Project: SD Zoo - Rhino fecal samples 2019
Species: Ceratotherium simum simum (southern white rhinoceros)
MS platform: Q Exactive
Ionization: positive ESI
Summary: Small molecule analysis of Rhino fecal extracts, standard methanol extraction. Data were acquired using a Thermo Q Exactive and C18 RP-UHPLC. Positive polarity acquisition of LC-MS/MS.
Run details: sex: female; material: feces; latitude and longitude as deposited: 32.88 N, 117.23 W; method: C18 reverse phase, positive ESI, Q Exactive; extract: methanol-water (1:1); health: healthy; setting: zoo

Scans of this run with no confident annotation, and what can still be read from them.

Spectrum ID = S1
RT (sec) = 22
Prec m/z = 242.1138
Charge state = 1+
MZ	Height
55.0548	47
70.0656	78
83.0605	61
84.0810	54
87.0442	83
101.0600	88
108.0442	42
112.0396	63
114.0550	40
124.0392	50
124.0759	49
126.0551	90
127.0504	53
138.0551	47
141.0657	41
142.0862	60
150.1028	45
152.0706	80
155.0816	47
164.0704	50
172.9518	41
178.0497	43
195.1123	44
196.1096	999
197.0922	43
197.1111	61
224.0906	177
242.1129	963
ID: Likely formula C10H15N3O4 ([M+H]+, ion C10H16N3O4+).

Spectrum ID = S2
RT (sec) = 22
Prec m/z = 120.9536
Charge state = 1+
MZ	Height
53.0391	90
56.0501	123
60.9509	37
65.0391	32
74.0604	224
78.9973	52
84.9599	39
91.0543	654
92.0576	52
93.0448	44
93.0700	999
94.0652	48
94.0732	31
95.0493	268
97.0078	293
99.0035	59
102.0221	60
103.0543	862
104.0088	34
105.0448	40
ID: Unknown.

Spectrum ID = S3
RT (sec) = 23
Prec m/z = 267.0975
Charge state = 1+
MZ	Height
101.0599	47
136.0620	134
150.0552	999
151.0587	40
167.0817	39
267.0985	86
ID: Formula candidates: C12H15N2O5+ 0.78. If right, neutral C12H14N2O5, [M+H]+. If C12H15N2O5+: main product ions: 150.0552 C8H8NO2+, 101.0599 C5H9O2+.

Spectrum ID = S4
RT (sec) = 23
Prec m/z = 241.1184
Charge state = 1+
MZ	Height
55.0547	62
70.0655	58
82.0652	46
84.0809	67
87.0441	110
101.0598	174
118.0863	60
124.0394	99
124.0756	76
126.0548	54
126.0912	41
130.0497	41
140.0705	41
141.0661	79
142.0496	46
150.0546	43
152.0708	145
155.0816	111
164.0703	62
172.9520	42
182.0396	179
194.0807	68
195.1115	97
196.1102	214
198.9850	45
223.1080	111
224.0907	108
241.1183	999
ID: Composition C11H17N2O4+; not identified further.
Peaks:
  55.0547 C4H7+
  70.0655 C4H8N+
  82.0652 C5H8N+
  84.0809 C5H10N+
  87.0441 C4H7O2+
  101.0598 C5H9O2+
  118.0863 C5H12NO2+
  124.0394 C6H6NO2+
  124.0756 C7H10NO+
  126.0548 C6H8NO2+
  126.0912 C7H12NO+
  130.0497 C5H8NO3+
  140.0705 C7H10NO2+
  141.0661 C6H9N2O2+
  142.0496 C6H8NO3+ (C5H9NO lost)
  150.0546 C8H8NO2+ (C3H9NO2 lost)
  152.0708 C8H10NO2+ (C3H7NO2 lost)
  155.0816 C7H11N2O2+ (C4H6O2 lost)
  164.0703 C9H10NO2+ (C2H7NO2 lost)
  194.0807 C10H12NO3+ (CH5NO lost)
  223.1080 C11H15N2O3+ (H2O lost)
  241.1183 C11H17N2O4+ (precursor)

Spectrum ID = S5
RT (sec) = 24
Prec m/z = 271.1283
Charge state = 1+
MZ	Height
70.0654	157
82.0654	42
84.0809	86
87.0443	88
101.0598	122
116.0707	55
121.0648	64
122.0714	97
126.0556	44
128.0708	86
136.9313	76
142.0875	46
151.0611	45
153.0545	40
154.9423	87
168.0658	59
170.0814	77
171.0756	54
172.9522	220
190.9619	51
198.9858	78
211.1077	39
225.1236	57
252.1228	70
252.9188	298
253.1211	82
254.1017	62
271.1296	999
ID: Ion formula probably C12H19N2O5+. This scan alone may not settle the call.
Peaks:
  70.0654 C4H8N+
  82.0654 C5H8N+
  84.0809 C5H10N+
  87.0443 C4H7O2+
  101.0598 C5H9O2+
  116.0707 C5H10NO2+
  121.0648 C8H9O+
  126.0556 C6H8NO2+
  128.0708 C6H10NO2+
  151.0611 C5H11O5+
  153.0545 C8H9O3+
  168.0658 C8H10NO3+
  170.0814 C8H12NO3+
  211.1077 C10H15N2O3+ (C2H4O2 lost)
  225.1236 C11H17N2O3+ (CH2O2 lost)
  254.1017 C12H16NO5+ (NH3 lost)
  271.1296 C12H19N2O5+ (precursor)

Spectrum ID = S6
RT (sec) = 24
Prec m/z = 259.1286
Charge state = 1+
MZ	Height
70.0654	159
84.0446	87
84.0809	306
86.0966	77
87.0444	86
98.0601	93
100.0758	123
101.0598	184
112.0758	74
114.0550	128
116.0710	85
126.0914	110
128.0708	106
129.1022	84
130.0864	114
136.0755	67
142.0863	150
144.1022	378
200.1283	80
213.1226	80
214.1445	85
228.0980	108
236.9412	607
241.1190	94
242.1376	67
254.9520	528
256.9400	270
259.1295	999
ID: Likely formula C11H18N2O5 ([M+H]+, ion C11H19N2O5+). This scan alone may not settle the call.
Peaks:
  70.0654 C4H8N+
  84.0446 C4H6NO+
  84.0809 C5H10N+
  86.0966 C5H12N+
  87.0444 C4H7O2+
  98.0601 C5H8NO+
  100.0758 C5H10NO+
  101.0598 C5H9O2+
  112.0758 C6H10NO+
  114.0550 C5H8NO2+
  116.0710 C5H10NO2+
  126.0914 C7H12NO+
  128.0708 C6H10NO2+
  129.1022 C6H13N2O+
  130.0864 C6H12NO2+
  136.0755 C8H10NO+
  142.0863 C7H12NO2+
  144.1022 C7H14NO2+
  200.1283 C10H18NO3+ (CHNO2 lost)
  241.1190 C11H17N2O4+ (H2O lost)
  259.1295 C11H19N2O5+ (precursor)

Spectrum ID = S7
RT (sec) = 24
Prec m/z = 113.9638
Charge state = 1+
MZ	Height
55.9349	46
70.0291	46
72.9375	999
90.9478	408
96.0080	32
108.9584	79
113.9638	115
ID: Probably not a sample metabolite as such: iron adduct ion, FeC2H4NO+.

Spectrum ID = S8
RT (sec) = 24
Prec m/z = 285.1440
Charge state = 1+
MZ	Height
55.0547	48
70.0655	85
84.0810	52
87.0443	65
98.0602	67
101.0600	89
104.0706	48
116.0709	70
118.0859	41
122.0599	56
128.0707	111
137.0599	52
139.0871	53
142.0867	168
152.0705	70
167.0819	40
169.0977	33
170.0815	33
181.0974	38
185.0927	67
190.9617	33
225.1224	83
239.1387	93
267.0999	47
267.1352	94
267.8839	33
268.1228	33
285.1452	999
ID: Ion formula probably C13H21N2O5+. This scan alone may not settle the call.
Peaks:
  55.0547 C4H7+
  70.0655 C4H8N+
  84.0810 C5H10N+
  87.0443 C4H7O2+
  98.0602 C5H8NO+
  101.0600 C5H9O2+
  104.0706 C4H10NO2+
  116.0709 C5H10NO2+
  118.0859 C5H12NO2+
  122.0599 C7H8NO+
  128.0707 C6H10NO2+
  137.0599 C8H9O2+
  139.0871 C7H11N2O+
  142.0867 C7H12NO2+
  152.0705 C8H10NO2+
  167.0819 C8H11N2O2+
  169.0977 C8H13N2O2+
  170.0815 C8H12NO3+
  181.0974 C9H13N2O2+
  185.0927 C8H13N2O3+
  239.1387 C12H19N2O3+ (CH2O2 lost)
  267.1352 C13H19N2O4+ (H2O lost)
  285.1452 C13H21N2O5+ (precursor)
